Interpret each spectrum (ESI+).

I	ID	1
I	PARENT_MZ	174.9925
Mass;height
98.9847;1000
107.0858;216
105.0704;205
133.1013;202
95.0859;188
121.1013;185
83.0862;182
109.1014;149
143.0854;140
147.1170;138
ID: Not annotated.

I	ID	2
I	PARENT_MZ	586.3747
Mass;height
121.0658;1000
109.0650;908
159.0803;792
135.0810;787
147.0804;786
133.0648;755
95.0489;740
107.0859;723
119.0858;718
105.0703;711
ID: Candidate ion formulas, none certain: C34H52NO7+ (91% of fragment height). Under C34H52NO7+: assigned ions: 159.0803 C11H11O+, 147.0804 C10H11O+, 135.0810 C9H11O+, 133.0648 C9H9O+, 121.0658 C8H9O+, 119.0858 C9H11+, 109.0650 C7H9O+, 107.0859 C8H11+, 105.0703 C8H9+, 95.0489 C6H7O+.

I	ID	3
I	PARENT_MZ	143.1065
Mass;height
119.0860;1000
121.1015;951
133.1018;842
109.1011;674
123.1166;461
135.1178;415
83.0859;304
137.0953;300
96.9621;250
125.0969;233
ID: Likely formula C8H14O2 ([M+H]+, ion C8H15O2+). Some main peaks are unassigned, so the spectrum may be mixed.

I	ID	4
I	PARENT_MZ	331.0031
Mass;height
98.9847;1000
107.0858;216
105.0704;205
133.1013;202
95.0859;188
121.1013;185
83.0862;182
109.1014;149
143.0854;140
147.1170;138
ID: By mass alone: 121.1013 C9H13+, 109.1014 C8H13+, 107.0858 C8H11+, 105.0704 C8H9+, 95.0859 C7H11+, 83.0862 C6H11+.

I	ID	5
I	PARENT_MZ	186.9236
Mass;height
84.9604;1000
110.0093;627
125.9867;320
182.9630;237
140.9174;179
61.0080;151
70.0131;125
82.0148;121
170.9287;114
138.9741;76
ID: Reads as inorganic or metal-containing ion.

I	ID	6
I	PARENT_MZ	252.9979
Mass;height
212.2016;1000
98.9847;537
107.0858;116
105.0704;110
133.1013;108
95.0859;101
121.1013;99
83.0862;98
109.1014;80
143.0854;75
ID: Not annotated.

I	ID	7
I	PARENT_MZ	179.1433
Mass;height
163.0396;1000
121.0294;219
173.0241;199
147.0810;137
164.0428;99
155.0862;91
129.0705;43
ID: Ion formula probably C12H19O+. Some main peaks are unassigned, so the spectrum may be mixed.

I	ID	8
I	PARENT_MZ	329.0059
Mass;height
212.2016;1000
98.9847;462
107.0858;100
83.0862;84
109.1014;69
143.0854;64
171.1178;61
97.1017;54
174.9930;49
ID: By mass alone: 109.1014 C8H13+, 107.0858 C8H11+, 97.1017 C7H13+, 83.0862 C6H11+.

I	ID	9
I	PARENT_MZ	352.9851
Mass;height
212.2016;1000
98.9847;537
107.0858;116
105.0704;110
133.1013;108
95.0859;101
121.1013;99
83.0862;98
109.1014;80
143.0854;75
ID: By mass alone: 143.0854 C11H11+, 133.1013 C10H13+, 121.1013 C9H13+, 109.1014 C8H13+, 107.0858 C8H11+, 105.0704 C8H9+, 95.0859 C7H11+, 83.0862 C6H11+.

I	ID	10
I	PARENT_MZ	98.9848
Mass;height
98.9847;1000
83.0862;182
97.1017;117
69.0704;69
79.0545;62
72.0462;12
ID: Not annotated.

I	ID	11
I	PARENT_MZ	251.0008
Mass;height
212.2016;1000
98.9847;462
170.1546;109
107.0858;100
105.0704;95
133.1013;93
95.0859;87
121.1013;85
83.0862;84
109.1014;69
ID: Ion formula probably C6H14Cl2O4P+. Some main peaks are unassigned, so the spectrum may be mixed.

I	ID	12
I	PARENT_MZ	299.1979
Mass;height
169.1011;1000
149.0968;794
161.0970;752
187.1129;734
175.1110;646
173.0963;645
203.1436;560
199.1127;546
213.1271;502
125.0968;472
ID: Candidate ion formulas, none certain: C15H27N2O4+ (66% of fragment height). By mass alone: 149.0968 C10H13O+, 125.0968 C8H13O+.

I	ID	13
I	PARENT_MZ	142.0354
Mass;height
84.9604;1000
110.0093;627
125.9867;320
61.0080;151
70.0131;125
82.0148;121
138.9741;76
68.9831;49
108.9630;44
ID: Precursor loses CH4O to 110.0093, C2H4O2 to 82.0148.

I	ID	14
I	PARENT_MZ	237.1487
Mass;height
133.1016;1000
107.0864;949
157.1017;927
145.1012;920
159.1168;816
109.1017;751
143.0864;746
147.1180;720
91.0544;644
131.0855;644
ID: Likely formula C14H20O3 ([M+H]+, ion C14H21O3+).
Peaks:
91.0544 C7H7+
107.0864 C8H11+
109.1017 C8H13+
131.0855 C10H11+
133.1016 C10H13+
143.0864 C11H11+ loss of C3H10O3
145.1012 C11H13+ loss of C3H8O3
147.1180 C11H15+ loss of C3H6O3
157.1017 C12H13+ loss of C2H8O3
159.1168 C12H15+ loss of C2H6O3

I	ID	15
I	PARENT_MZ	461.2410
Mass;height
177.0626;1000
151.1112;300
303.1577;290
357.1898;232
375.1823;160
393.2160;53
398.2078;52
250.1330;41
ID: Candidate ion formulas, none certain: C23H33N4O6+ (100% of fragment height).

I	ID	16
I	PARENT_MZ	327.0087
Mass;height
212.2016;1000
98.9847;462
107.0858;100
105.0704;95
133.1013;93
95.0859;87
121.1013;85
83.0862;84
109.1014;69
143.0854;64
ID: By mass alone: 121.1013 C9H13+, 109.1014 C8H13+, 107.0858 C8H11+, 105.0704 C8H9+, 95.0859 C7H11+, 83.0862 C6H11+.

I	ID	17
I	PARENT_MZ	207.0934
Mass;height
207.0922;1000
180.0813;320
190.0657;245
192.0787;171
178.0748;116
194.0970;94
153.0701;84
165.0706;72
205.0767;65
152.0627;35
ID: Ion formula probably C14H11N2+. The call may need more than this one scan.
Peaks:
152.0627 C12H8+•
153.0701 C12H9+ loss of C2H2N2
165.0706 C13H9+ loss of CH2N2
180.0813 C13H10N+ loss of HCN
190.0657 C14H8N+ loss of NH3
207.0922 C14H11N2+ precursor

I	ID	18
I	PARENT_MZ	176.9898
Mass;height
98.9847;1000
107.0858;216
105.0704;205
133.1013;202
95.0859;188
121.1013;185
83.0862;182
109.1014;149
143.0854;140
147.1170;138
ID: Not annotated.

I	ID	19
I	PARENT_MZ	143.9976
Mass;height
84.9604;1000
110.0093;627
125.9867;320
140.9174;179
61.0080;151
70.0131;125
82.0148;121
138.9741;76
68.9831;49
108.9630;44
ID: Precursor loses H2O to 125.9867, H2S to 110.0093.

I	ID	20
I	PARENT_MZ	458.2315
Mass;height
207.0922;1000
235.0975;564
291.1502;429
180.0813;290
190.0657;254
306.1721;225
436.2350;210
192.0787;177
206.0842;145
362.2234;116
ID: Likely formula C25H27N7O2 ([M+H]+, ion C25H28N7O2+). Class: Benzene and substituted derivatives.
Peaks:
180.0813 C13H10N+
190.0657 C14H8N+
206.0842 C14H10N2+•
207.0922 C14H11N2+
235.0975 C14H11N4+
291.1502 C19H19N2O+
306.1721 C18H20N5+
362.2234 C23H28N3O+ loss of C2N4O

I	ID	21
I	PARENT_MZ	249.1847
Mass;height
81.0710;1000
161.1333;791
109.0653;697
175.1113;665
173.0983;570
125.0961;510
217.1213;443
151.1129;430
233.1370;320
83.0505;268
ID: Ion formula probably C16H25O2+.
Peaks:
81.0710 C6H9+
109.0653 C7H9O+
125.0961 C8H13O+
151.1129 C10H15O+ loss of C6H10O
161.1333 C12H17+ loss of C4H8O2
175.1113 C12H15O+ loss of C4H10O

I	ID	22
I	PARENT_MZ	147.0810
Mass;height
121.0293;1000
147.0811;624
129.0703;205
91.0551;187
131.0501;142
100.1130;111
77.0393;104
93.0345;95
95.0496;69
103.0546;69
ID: Likely formula C10H10O ([M+H]+, ion C10H11O+).

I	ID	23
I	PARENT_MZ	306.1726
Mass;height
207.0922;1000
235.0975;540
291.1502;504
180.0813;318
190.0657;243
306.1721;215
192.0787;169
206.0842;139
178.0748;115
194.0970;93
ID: No annotation.

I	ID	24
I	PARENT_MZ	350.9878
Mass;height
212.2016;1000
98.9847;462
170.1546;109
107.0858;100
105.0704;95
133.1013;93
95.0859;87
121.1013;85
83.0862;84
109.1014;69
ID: By mass alone: 133.1013 C10H13+, 121.1013 C9H13+, 109.1014 C8H13+, 107.0858 C8H11+, 105.0704 C8H9+, 95.0859 C7H11+, 83.0862 C6H11+.

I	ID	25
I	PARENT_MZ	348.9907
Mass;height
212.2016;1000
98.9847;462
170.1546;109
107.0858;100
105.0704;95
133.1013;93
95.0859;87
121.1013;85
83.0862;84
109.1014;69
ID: By mass alone: 133.1013 C10H13+, 121.1013 C9H13+, 109.1014 C8H13+, 107.0858 C8H11+, 105.0704 C8H9+, 95.0859 C7H11+, 83.0862 C6H11+.

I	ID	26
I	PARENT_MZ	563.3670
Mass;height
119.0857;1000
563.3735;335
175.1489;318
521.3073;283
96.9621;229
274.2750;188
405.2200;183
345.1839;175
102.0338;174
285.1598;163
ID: By mass alone: 119.0857 C9H11+, 102.0338 C7H4N+.

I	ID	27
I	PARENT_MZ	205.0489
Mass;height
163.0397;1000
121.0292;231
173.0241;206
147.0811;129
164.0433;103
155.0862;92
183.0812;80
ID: Candidate ion formulas, none certain: C11H9O4+ (58% of fragment height).

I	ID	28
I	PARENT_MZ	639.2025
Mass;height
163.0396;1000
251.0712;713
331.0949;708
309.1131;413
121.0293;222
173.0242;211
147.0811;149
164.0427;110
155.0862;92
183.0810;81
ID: Candidate ion formulas, none certain: C28H35N2O15+ (100% of fragment height); C21H40N2O18P+ (100% of fragment height). By mass alone: 155.0862 C12H11+.

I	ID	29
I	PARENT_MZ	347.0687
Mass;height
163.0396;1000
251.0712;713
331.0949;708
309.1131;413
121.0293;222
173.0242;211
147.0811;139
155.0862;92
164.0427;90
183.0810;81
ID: Tentatively Warfarin, CC(=O)CC(c1ccccc1)c1c(O)oc2ccccc2c1=O or a related isomer (C19H16O4, [M+K]+).
Peaks:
121.0293 C7H5O2+
147.0811 C10H11O+
155.0862 C12H11+
163.0396 C9H7O3+
183.0810 C13H11O+
251.0712 C16H11O3+ loss of C3H5KO
Candidates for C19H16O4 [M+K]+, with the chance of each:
Warfarin, CC(=O)CC(c1ccccc1)c1c(O)oc2ccccc2c1=O 0.22
something else 0.78

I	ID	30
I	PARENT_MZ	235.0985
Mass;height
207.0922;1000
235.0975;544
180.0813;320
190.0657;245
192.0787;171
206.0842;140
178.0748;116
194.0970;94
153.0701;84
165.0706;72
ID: Likely formula C14H10N4 ([M+H]+, ion C14H11N4+).
